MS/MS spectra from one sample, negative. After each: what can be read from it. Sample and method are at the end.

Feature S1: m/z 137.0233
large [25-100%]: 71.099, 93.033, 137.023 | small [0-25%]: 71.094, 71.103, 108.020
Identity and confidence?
Mass differences fit CO2 to 93.033. The spectrum may be mixed. RT = 12.4 min Energy setting: 21.5.

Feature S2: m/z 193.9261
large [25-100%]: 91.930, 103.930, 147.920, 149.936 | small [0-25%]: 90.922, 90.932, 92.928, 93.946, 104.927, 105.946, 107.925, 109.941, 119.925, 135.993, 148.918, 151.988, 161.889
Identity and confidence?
Likely inorganic or metal-containing ion. (p = 0.80). RT = 12.5 min Energy setting: 21.5.

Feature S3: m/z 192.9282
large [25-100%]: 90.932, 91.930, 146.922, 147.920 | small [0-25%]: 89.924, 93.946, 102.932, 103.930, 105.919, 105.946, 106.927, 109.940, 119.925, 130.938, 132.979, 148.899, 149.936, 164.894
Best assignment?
Likely inorganic or metal-containing ion. (p = 0.80). RT = 12.5 min Energy setting: 21.5.

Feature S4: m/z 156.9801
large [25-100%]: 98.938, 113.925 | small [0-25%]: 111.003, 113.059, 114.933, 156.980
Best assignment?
Likely inorganic or metal-containing ion. (p = 0.80). RT = 12.5 min Energy setting: 21.5.

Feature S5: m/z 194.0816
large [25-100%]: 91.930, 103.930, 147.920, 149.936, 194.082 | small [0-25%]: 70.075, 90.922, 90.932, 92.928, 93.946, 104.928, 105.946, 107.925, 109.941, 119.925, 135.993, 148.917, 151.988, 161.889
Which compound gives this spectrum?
Likely inorganic or metal-containing ion. (p = 0.80) The spectrum may be mixed. RT = 12.5 min Energy setting: 21.5.

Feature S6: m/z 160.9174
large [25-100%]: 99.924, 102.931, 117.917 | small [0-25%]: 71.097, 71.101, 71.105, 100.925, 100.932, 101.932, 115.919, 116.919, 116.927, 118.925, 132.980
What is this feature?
Likely inorganic or metal-containing ion. (p = 0.80) The spectrum may be mixed. RT = 12.5 min Energy setting: 21.5.

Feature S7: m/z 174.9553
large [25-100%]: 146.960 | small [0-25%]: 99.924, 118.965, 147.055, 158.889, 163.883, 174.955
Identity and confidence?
Likely inorganic or metal-containing ion. This scan alone may not settle the call. (p = 0.78). RT = 12.5 min Energy setting: 21.5.

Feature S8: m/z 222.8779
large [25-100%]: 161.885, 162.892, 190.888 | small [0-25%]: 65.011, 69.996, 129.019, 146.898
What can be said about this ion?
Likely inorganic or metal-containing ion. (p = 0.80). RT = 12.5 min Energy setting: 21.5.

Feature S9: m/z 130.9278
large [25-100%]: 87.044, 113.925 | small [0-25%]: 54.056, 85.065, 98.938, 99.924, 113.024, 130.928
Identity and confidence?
Likely inorganic or metal-containing ion. (p = 0.80) The spectrum may be mixed. RT = 12.5 min Energy setting: 21.5.

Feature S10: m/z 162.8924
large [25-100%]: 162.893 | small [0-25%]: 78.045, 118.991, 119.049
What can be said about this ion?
Likely inorganic or metal-containing ion. This scan alone may not settle the call. (p = 0.78). RT = 12.5 min Energy setting: 21.5.

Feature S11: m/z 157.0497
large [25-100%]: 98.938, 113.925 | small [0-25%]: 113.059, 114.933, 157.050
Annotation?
Likely inorganic or metal-containing ion. (p = 0.80) The spectrum may be mixed. RT = 12.5 min Energy setting: 21.5.

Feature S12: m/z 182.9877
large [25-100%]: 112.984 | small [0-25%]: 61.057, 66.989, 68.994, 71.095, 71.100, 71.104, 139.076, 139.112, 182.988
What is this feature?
Likely inorganic or metal-containing ion. (p = 0.80). RT = 12.5 min Energy setting: 21.5.

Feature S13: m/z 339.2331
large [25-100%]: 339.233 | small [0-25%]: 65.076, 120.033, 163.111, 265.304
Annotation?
Best ion formula, uncertain: C23H31O2-. RT = 12.5 min Energy setting: 21.5.

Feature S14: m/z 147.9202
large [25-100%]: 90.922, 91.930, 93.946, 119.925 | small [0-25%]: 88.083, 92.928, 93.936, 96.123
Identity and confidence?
Likely inorganic or metal-containing ion. (p = 0.80). RT = 12.5 min Energy setting: 21.5.

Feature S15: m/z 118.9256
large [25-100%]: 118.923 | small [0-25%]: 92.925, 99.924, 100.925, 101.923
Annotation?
Likely inorganic or metal-containing ion. (p = 0.80) The spectrum may be mixed. RT = 12.5 min Energy setting: 21.5.

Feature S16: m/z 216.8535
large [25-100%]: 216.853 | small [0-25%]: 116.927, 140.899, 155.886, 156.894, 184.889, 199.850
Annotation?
Likely inorganic or metal-containing ion. (p = 0.80). RT = 12.5 min Energy setting: 21.5.

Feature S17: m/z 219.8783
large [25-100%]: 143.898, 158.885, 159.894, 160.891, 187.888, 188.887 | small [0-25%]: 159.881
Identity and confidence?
Likely inorganic or metal-containing ion. (p = 0.80). RT = 12.5 min Energy setting: 21.5.

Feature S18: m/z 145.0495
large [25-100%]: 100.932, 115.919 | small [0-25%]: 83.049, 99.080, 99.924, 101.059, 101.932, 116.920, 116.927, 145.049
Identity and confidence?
Likely inorganic or metal-containing ion. (p = 0.80) The spectrum may be mixed. RT = 12.5 min Energy setting: 21.5.

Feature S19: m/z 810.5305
large [25-100%]: 279.233 [C18H31O2-], 810.530 [C44H77NO10P- precursor] | small [0-25%]: 90.062, 112.984, 530.289, 548.299 [C26H47NO9P-], 764.489
Identity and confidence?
Likely the lipid PS 38:4 (C44H78NO10P, [M-H]-). (p = 0.86). RT = 12.5 min Energy setting: 21.5.

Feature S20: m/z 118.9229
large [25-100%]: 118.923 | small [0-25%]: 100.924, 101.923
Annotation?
Likely inorganic or metal-containing ion. This scan alone may not settle the call. (p = 0.78) The spectrum may be mixed. RT = 12.5 min Energy setting: 21.5.

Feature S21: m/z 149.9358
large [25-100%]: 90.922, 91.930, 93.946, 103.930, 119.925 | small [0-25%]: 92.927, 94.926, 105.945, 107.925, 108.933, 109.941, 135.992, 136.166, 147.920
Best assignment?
Likely inorganic or metal-containing ion. (p = 0.80). RT = 12.6 min Energy setting: 21.5.

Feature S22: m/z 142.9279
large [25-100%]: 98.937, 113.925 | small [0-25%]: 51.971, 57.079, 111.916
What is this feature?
Likely inorganic or metal-containing ion. (p = 0.65). RT = 12.6 min Energy setting: 21.5.

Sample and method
Species: Solanum lycopersicum
MS platform: Thermo Q Exactive Plus Orbitrap
Sample metadata: treatment: hypoxia (48 h waterlogging); strain: Moneymaker; material: roots; extract: isopropanol/chloroform/methanol lipid extraction; method: C30 reversed phase, negative mode; chromatography: Reversed phase; Thermo Accucore C30 (150 x 2.1mm,2.6um)
Data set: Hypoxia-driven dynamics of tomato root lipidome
